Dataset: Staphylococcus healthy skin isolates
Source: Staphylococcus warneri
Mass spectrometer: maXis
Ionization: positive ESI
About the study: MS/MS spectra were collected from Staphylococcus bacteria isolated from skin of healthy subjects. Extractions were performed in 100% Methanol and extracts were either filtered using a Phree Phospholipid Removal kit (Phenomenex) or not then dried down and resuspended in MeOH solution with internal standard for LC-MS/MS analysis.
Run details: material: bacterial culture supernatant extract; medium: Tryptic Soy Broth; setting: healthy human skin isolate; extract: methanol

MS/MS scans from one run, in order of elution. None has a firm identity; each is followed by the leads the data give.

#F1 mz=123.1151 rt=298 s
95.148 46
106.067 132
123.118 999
Ion formula C9H15+; adduct and structure open. This scan alone may not settle the call.

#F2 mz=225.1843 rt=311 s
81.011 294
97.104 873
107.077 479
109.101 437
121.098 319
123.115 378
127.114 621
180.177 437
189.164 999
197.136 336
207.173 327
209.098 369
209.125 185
Ion formula C14H25O2+; adduct and structure open.

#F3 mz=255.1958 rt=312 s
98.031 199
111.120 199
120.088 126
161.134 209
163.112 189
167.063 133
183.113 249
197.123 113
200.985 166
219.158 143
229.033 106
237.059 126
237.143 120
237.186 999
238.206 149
Ion formula probably C15H27O3+. Much of the strong signal is not assigned to this ion.

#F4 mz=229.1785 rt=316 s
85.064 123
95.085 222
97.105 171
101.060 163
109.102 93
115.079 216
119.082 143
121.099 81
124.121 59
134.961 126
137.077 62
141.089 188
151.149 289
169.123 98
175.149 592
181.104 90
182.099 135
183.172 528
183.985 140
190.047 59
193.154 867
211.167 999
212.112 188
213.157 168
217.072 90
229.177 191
Ion formula C13H25O3+; adduct and structure open.

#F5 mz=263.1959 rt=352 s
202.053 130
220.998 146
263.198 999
Ion formula probably C15H28NaO2+. This ion alone may not settle the call.

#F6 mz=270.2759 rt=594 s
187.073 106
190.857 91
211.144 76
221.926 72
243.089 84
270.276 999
Ion formula probably C17H36NO+. This scan alone may not settle the call.

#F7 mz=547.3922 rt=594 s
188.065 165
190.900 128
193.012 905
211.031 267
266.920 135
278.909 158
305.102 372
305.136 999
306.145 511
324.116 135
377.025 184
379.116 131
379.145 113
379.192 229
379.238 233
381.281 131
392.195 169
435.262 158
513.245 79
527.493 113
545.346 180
Ion formula C33H55O6+; adduct and structure open. This scan alone may not settle the call. Much of the strong signal is not assigned to this ion.

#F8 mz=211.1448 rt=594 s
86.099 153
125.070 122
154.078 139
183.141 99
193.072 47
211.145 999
Ion formula probably C11H19N2O2+. This scan alone may not settle the call.

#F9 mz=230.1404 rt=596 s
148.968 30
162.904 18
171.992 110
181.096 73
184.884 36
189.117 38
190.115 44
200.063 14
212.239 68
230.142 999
Ion formula probably C12H16N5+. This ion alone may not settle the call.
